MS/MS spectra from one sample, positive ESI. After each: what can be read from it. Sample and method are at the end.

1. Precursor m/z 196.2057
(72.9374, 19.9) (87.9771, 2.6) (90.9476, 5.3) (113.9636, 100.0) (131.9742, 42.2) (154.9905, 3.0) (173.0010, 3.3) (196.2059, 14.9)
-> Likely inorganic or metal-containing ion. (p = 0.80). RT 530 s.

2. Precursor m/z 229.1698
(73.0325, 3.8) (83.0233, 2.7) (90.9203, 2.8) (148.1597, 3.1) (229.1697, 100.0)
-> The ion is C15H21N2+. This scan alone may not settle the call. RT 530 s.

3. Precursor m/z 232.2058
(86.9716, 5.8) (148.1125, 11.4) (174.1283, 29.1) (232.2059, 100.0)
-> Ion C16H26N+, likely [M+H]+ of C16H25N; structure open. (p = 0.81). RT 530 s.
Chance of each structure for C16H25N [M+H]+: 0.07 N,2-dimethyl-N-(3-methylbut-1-en-2-yl)-5-propan-2-ylaniline, C=C(C(C)C)N(C)c1cc(C(C)C)ccc1C; 0.04 3-isocyanotheonellin, [C-]#[N+]C1(C)CCC(C(C)=CC=CC(C)C)CC1; 0.89 something else
Fragment ions: m/z 232.2059 precursor; m/z 174.1283 C12H16N+ (C4H10 lost); m/z 148.1125 C10H14N+ (C6H12 lost)

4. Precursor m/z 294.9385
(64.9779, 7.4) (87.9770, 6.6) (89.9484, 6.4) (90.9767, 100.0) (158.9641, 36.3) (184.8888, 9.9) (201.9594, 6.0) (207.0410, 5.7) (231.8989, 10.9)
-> Likely inorganic or metal-containing ion. (p = 0.80). RT 530 s.

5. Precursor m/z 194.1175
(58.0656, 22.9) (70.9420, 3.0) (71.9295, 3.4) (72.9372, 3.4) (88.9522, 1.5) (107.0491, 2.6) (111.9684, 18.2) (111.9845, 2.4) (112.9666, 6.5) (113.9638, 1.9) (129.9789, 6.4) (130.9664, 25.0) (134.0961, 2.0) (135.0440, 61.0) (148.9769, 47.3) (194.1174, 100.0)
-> Ion C11H16NO2+, likely [M]+ of C11H16NO2; structure open. RT 532 s.

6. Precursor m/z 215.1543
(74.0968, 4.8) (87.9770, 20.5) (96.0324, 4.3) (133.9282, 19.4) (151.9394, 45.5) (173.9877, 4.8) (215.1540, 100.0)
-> Likely inorganic or metal-containing ion. (p = 0.80). RT 533 s.

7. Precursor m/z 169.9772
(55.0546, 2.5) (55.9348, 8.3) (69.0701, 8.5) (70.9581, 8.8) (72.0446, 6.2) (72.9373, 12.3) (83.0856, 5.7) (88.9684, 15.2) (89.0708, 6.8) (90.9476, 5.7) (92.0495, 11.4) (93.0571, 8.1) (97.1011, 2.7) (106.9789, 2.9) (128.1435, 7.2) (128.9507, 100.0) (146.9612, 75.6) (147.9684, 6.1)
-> Likely inorganic or metal-containing ion. (p = 0.80). RT 534 s.

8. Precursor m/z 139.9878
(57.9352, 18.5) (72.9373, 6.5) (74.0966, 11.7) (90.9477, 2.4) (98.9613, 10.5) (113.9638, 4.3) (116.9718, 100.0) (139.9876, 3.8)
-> Likely inorganic or metal-containing ion. This scan alone may not settle the call. (p = 0.78). RT 534 s.

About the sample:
Source: Rattus norvegicus
Acquired on: Q Exactive
Preparation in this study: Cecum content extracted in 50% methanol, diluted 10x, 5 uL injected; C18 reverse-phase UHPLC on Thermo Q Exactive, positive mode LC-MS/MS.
Sample metadata: method: C18 reverse phase, positive mode, Q Exactive; material: cecum; setting: site NY; extract: 50% MeOH
Study: CMI - SEED - Cecum Metabolomics
MassIVE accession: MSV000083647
